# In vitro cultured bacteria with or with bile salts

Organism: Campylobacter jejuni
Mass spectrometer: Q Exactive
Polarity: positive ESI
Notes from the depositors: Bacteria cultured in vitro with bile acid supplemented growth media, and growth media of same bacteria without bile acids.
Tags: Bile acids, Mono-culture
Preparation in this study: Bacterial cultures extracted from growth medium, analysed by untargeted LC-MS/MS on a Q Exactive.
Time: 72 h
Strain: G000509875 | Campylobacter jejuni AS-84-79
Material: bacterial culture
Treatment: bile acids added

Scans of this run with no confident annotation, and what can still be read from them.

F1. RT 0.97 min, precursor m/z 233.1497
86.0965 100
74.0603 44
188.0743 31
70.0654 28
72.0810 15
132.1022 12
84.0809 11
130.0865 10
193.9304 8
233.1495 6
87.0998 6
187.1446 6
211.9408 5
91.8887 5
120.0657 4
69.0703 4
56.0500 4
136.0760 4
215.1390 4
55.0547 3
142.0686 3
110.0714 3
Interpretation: Ion C10H21N2O4+, likely [M+H]+ of C10H20N2O4; structure open. Class: Carboxylic acids and derivatives. Confidence 0.95.
Ranked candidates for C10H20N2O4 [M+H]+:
- Threonylleucine, CC(C)CC(NC(=O)C(N)C(C)O)C(=O)O: 0.07
- Thr-Ile, CCC(C)C(NC(=O)C(N)C(C)O)C(=O)O: 0.06
- not listed: 0.87
Annotated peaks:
- 56.0500: C3H6N+
- 69.0703: C5H9+
- 70.0654: C4H8N+
- 72.0810: C4H10N+
- 74.0603: C3H8NO+
- 84.0809: C5H10N+
- 86.0965: C5H12N+
- 120.0657: C4H10NO3+
- 130.0865: C6H12NO2+
- 132.1022: C6H14NO2+
- 136.0760: C8H10NO+ loss of C2H11NO3
- 187.1446: C9H19N2O2+ loss of CH2O2
- 233.1495: precursor

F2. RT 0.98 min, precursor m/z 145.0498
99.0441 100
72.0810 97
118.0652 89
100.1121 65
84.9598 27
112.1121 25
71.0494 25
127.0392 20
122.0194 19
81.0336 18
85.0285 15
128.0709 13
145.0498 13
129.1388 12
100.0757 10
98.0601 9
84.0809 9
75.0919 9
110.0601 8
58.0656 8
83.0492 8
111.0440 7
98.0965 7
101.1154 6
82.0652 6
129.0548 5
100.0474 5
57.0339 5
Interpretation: Ion formula C6H9O4+; adduct and structure open. Much of the strong signal is not assigned to this ion.

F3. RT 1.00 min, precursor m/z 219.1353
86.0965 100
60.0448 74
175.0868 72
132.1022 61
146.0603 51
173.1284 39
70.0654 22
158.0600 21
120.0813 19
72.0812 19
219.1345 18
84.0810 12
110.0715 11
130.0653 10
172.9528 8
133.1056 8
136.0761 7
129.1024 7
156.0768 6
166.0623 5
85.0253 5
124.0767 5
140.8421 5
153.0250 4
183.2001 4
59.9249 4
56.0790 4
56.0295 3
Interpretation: Ion C9H19N2O4+, likely [M+H]+ of C9H18N2O4; structure open. A better scan would help confirm this. Confidence 0.75.
Ranked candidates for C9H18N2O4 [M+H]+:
- Serylleucine, CC(C)CC(NC(=O)C(N)CO)C(=O)O: 0.25
- Ser-Ile, CCC(C)C(NC(=O)C(N)CO)C(=O)O: 0.10
- not listed: 0.65
Annotated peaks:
- 60.0448: C2H6NO+
- 70.0654: C4H8N+
- 72.0812: C4H10N+
- 84.0810: C5H10N+
- 86.0965: C5H12N+
- 120.0813: C8H10N+ loss of CH9NO4
- 124.0767: C7H10NO+ loss of C2H9NO3
- 129.1024: C6H13N2O+ loss of C3H6O3
- 130.0653: C9H8N+ loss of H11NO4
- 132.1022: C6H14NO2+ loss of C3H5NO2
- 136.0761: C8H10NO+ loss of CH9NO3
- 173.1284: C8H17N2O2+ loss of CH2O2
- 219.1345: precursor

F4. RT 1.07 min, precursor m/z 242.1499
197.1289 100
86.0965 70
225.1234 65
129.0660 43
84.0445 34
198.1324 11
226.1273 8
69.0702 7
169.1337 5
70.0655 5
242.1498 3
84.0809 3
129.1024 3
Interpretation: Tentatively CC(C)CC1NC(=O)C(CCC(N)=O)NC1=O or a related isomer (C11H19N3O3, [M+H]+). Class: Carboxylic acids and derivatives. Confidence 0.63.
Ranked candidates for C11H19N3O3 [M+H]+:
- CC(C)CC1NC(=O)C(CCC(N)=O)NC1=O: 0.63
- 3-(5-butan-2-yl-3,6-dioxopiperazin-2-yl)propanamide, CCC(C)C1NC(=O)C(CCC(N)=O)NC1=O (in silico): 0.03
- not listed: 0.34
Annotated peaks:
- 69.0702: C5H9+
- 70.0655: C4H8N+
- 84.0445: C4H6NO+
- 86.0965: C5H12N+
- 129.0660: C5H9N2O2+
- 169.1337: C9H17N2O+ loss of C2H3NO2
- 197.1289: C10H17N2O2+ loss of CH3NO
- 225.1234: C11H17N2O3+ loss of NH3
- 242.1498: precursor

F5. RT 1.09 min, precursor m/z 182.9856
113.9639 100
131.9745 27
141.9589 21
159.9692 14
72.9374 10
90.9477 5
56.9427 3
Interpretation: Likely inorganic or metal-containing ion. Confidence 0.80.

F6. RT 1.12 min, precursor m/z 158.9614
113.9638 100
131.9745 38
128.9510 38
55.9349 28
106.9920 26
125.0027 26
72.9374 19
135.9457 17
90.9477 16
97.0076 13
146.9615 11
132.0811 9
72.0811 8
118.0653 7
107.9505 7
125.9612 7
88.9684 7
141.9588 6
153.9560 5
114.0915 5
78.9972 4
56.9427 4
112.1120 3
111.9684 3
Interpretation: Likely inorganic or metal-containing ion. Confidence 0.80.

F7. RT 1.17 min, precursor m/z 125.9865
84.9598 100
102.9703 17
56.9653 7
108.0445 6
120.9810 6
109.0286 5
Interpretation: Reads as calcium adduct ion (CaC3H4NO2+). Confidence 0.65.

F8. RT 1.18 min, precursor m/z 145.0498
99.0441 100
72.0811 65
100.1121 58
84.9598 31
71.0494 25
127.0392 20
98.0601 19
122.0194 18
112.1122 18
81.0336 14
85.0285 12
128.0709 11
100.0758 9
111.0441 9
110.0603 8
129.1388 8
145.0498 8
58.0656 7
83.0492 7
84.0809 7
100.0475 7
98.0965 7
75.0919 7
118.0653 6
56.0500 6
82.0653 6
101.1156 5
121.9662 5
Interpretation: Ion formula C6H9O4+; adduct and structure open. Much of the strong signal is not assigned to this ion.

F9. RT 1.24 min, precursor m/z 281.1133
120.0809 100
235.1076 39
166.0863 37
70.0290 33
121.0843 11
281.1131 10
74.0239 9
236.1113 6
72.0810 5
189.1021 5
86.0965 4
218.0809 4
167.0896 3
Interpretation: Tentatively beta-aspartyl-phenylalanine, NC(CC(=O)NC(Cc1ccccc1)C(=O)O)C(=O)O (C13H16N2O5, [M+H]+). Confidence 0.62.
Ranked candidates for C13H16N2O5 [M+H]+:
- beta-aspartyl-phenylalanine, NC(CC(=O)NC(Cc1ccccc1)C(=O)O)C(=O)O: 0.62
- Asp-Phe, NC(CC(=O)O)C(=O)NC(Cc1ccccc1)C(=O)O: 0.05
- not listed: 0.33
Annotated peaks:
- 70.0290: C3H4NO+
- 72.0810: C4H10N+
- 74.0239: C2H4NO2+
- 86.0965: C5H12N+
- 120.0809: C8H10N+
- 166.0863: C9H12NO2+
- 189.1021: C11H13N2O+ loss of C2H4O4
- 235.1076: C12H15N2O3+ loss of CH2O2
- 281.1131: precursor

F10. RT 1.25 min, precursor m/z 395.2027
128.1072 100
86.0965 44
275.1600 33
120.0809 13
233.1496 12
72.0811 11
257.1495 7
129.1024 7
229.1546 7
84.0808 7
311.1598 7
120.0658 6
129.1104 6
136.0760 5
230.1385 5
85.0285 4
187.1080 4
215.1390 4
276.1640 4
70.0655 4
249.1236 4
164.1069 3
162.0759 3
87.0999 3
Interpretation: Best ion formula, uncertain: C16H31N2O9+. Confidence 0.64.
Annotated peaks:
- 70.0655: C4H8N+
- 72.0811: C4H10N+
- 84.0808: C5H10N+
- 85.0285: C4H5O2+
- 86.0965: C5H12N+
- 120.0658: C4H10NO3+
- 120.0809: C8H10N+
- 128.1072: C7H14NO+
- 129.1024: C6H13N2O+
- 136.0760: C8H10NO+
- 187.1080: C8H15N2O3+
- 215.1390: C10H19N2O3+
- 229.1546: C11H21N2O3+
- 230.1385: C11H20NO4+
- 233.1496: C10H21N2O4+
- 249.1236: C13H17N2O3+
- 257.1495: C12H21N2O4+
- 275.1600: C12H23N2O5+
- 311.1598: C15H23N2O5+ loss of CH8O4

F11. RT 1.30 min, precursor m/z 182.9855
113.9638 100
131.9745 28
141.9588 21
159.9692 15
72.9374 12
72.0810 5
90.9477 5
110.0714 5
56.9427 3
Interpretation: Likely inorganic or metal-containing ion. Confidence 0.80.

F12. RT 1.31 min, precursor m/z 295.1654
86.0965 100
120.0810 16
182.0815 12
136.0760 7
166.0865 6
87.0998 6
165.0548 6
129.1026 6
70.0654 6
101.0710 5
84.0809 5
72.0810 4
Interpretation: Likely H-Leu-Tyr-OH, CC(C)CC(N)C(=O)NC(Cc1ccc(O)cc1)C(=O)O or a close isomer (C15H22N2O4, [M+H]+). Class: Carboxylic acids and derivatives. Confidence 0.84.
Ranked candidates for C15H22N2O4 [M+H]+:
- Ile-Tyr, CCC(C)C(N)C(=O)NC(Cc1ccc(O)cc1)C(=O)O: 0.27
- H-Leu-Tyr-OH, CC(C)CC(N)C(=O)NC(Cc1ccc(O)cc1)C(=O)O: 0.11
- not listed: 0.62
Annotated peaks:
- 70.0654: C4H8N+
- 84.0809: C5H10N+
- 86.0965: C5H12N+
- 101.0710: C4H9N2O+
- 120.0810: C8H10N+
- 129.1026: C6H13N2O+
- 136.0760: C8H10NO+
- 165.0548: C9H9O3+
- 166.0865: C9H12NO2+
- 182.0815: C9H12NO3+

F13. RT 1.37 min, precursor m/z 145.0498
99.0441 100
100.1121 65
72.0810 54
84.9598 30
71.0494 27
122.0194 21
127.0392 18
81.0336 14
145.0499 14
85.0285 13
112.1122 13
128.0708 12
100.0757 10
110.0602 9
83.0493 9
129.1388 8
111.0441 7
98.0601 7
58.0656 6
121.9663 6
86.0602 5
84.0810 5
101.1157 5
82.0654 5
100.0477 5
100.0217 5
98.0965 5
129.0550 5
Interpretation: Ion formula C6H9O4+; adduct and structure open. Much of the strong signal is not assigned to this ion.

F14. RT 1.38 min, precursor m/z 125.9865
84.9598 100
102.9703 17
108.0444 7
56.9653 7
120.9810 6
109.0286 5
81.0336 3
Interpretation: Reads as calcium adduct ion (CaC3H4NO2+). Confidence 0.65.

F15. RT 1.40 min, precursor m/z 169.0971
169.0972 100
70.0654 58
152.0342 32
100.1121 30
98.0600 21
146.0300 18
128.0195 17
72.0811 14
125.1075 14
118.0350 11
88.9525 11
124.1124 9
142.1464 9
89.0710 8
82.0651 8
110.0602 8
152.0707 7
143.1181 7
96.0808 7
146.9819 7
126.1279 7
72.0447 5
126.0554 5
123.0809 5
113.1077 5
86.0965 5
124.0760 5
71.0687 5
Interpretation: Ion C8H13N2O2+, likely [M+H]+ of C8H12N2O2; structure open.

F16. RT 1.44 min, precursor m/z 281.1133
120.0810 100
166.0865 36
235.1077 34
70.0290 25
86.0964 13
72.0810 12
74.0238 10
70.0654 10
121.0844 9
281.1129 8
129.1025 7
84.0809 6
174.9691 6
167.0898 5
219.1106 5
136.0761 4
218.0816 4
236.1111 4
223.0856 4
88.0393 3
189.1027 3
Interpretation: Tentatively beta-aspartyl-phenylalanine, NC(CC(=O)NC(Cc1ccccc1)C(=O)O)C(=O)O (C13H16N2O5, [M+H]+). Confidence 0.60.
Ranked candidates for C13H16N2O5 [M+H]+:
- beta-aspartyl-phenylalanine, NC(CC(=O)NC(Cc1ccccc1)C(=O)O)C(=O)O: 0.60
- Asp-Phe, NC(CC(=O)O)C(=O)NC(Cc1ccccc1)C(=O)O: 0.05
- not listed: 0.35
Annotated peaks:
- 70.0290: C3H4NO+
- 70.0654: C4H8N+
- 72.0810: C4H10N+
- 74.0238: C2H4NO2+
- 84.0809: C5H10N+
- 86.0964: C5H12N+
- 120.0810: C8H10N+
- 129.1025: C6H13N2O+
- 166.0865: C9H12NO2+
- 235.1077: C12H15N2O3+ loss of CH2O2
- 281.1129: precursor

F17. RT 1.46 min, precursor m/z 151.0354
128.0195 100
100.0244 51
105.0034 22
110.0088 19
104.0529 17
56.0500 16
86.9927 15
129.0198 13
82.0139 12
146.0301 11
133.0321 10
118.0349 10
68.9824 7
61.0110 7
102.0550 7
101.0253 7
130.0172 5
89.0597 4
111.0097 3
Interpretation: Reads as magnesium adduct ion (MgC5H7N2O2+). Confidence 0.79.

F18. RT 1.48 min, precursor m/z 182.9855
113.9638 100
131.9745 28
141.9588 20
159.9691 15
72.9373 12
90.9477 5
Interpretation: Likely inorganic or metal-containing ion. Confidence 0.80.

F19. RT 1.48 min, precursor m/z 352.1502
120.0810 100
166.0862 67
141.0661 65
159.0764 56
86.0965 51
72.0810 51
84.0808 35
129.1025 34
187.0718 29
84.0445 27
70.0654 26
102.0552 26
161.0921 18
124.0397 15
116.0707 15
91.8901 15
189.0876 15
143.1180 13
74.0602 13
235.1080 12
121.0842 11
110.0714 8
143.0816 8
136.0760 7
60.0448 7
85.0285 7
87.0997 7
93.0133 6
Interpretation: Tentatively Ala-Asp-Phe, CC(N)C(=O)NC(CC(=O)O)C(=O)NC(Cc1ccccc1)C(=O)O or a related isomer (C16H21N3O6, [M+H]+). Confidence 0.62.
Ranked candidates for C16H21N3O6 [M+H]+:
- Ala-Asp-Phe, CC(N)C(=O)NC(CC(=O)O)C(=O)NC(Cc1ccccc1)C(=O)O: 0.62
- not listed: 0.38
Annotated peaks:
- 60.0448: C2H6NO+
- 70.0654: C4H8N+
- 72.0810: C4H10N+
- 74.0602: C3H8NO+
- 84.0445: C4H6NO+
- 84.0808: C5H10N+
- 85.0285: C4H5O2+
- 86.0965: C5H12N+
- 102.0552: C4H8NO2+
- 110.0714: C5H8N3+
- 116.0707: C5H10NO2+
- 120.0810: C8H10N+
- 124.0397: C6H6NO2+
- 129.1025: C6H13N2O+
- 136.0760: C8H10NO+
- 141.0661: C6H9N2O2+
- 143.0816: C6H11N2O2+
- 143.1180: C7H15N2O+
- 159.0764: C6H11N2O3+
- 161.0921: C6H13N2O3+
- 166.0862: C9H12NO2+
- 187.0718: C7H11N2O4+
- 189.0876: C7H13N2O4+
- 235.1080: C12H15N2O3+
